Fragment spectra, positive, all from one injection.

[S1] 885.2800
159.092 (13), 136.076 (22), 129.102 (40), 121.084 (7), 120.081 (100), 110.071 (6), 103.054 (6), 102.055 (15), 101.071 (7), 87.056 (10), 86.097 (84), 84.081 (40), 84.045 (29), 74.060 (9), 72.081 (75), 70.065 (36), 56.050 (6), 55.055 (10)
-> Fragments with one fitting formula: 159.092 C10H11N2+, 129.102 C6H13N2O+, 120.081 C8H10N+, 110.071 C5H8N3+, 103.054 C8H7+, 102.055 C4H8NO2+, 101.071 C4H9N2O+, 87.056 C3H7N2O+, 86.097 C5H12N+, 84.081 C5H10N+, 84.045 C4H6NO+, 74.060 C3H8NO+, 72.081 C4H10N+, 70.065 C4H8N+, 56.050 C3H6N+, 55.055 C4H7+. Formula: undetermined. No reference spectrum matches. Eluted at 4.3 min.

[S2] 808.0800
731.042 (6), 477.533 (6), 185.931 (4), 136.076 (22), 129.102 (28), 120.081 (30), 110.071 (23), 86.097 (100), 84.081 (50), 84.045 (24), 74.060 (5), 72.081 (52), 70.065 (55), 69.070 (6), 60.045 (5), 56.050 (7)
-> Fragments with one fitting formula: 136.076 C8H10NO+, 120.081 C8H10N+, 110.071 C5H8N3+, 86.097 C5H12N+, 84.081 C5H10N+, 84.045 C4H6NO+, 74.060 C3H8NO+, 72.081 C4H10N+, 70.065 C4H8N+, 69.070 C5H9+, 56.050 C3H6N+. Formula: undetermined. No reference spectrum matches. Eluted at 4.4 min.

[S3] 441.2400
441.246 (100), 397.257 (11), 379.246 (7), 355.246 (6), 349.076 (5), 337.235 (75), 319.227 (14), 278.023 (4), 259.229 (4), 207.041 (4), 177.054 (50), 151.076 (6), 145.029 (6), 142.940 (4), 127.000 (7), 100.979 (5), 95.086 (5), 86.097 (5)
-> Fragments with one fitting formula: 95.086 C7H11+, 86.097 C5H12N+. Formula: undetermined. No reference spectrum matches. Eluted at 4.4 min.

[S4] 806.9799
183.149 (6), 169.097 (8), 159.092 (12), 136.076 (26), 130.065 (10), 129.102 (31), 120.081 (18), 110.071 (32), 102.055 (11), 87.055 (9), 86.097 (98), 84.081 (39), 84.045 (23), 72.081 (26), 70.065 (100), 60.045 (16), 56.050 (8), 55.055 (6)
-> Fragments with one fitting formula: 159.092 C10H11N2+, 136.076 C8H10NO+, 130.065 C9H8N+, 129.102 C6H13N2O+, 120.081 C8H10N+, 110.071 C5H8N3+, 102.055 C4H8NO2+, 87.055 C3H7N2O+, 86.097 C5H12N+, 84.081 C5H10N+, 84.045 C4H6NO+, 72.081 C4H10N+, 70.065 C4H8N+, 60.045 C2H6NO+, 56.050 C3H6N+, 55.055 C4H7+. Formula: undetermined. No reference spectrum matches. Eluted at 4.6 min.

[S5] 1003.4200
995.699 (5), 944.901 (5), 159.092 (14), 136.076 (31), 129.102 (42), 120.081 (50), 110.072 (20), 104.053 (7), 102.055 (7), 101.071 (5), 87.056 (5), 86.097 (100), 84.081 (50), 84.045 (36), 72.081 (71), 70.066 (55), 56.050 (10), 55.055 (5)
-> Fragments with one fitting formula: 159.092 C10H11N2+, 136.076 C8H10NO+, 129.102 C6H13N2O+, 120.081 C8H10N+, 110.072 C5H8N3+, 102.055 C4H8NO2+, 101.071 C4H9N2O+, 87.056 C3H7N2O+, 86.097 C5H12N+, 84.081 C5H10N+, 84.045 C4H6NO+, 72.081 C4H10N+, 70.066 C4H8N+, 56.050 C3H6N+, 55.055 C4H7+. Formula: undetermined. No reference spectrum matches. Eluted at 4.8 min.

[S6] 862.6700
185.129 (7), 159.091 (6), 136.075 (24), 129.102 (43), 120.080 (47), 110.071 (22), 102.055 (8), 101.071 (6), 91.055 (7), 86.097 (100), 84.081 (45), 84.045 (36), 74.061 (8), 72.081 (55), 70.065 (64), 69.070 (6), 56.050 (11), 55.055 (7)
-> Fragments with one fitting formula: 159.091 C10H11N2+, 120.080 C8H10N+, 110.071 C5H8N3+, 102.055 C4H8NO2+, 101.071 C4H9N2O+, 91.055 C7H7+, 86.097 C5H12N+, 84.081 C5H10N+, 84.045 C4H6NO+, 74.061 C3H8NO+, 72.081 C4H10N+, 70.065 C4H8N+, 69.070 C5H9+, 56.050 C3H6N+, 55.055 C4H7+. Formula: undetermined. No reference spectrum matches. Eluted at 5.6 min.

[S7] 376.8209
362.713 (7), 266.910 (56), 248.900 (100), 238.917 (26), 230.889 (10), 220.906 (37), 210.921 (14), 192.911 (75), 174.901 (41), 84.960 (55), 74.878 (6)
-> Likely inorganic or metal-containing ion. Eluted at 12.0 min.

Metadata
Organism or sample type: Mus musculus
Mass spectrometer: Q Exactive
Extract: methanol-water (1:1)
Method: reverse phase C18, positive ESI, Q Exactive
Material: caecum
Project: ABX 3D Mouse Plates 1-16
Tags: 3DMouse
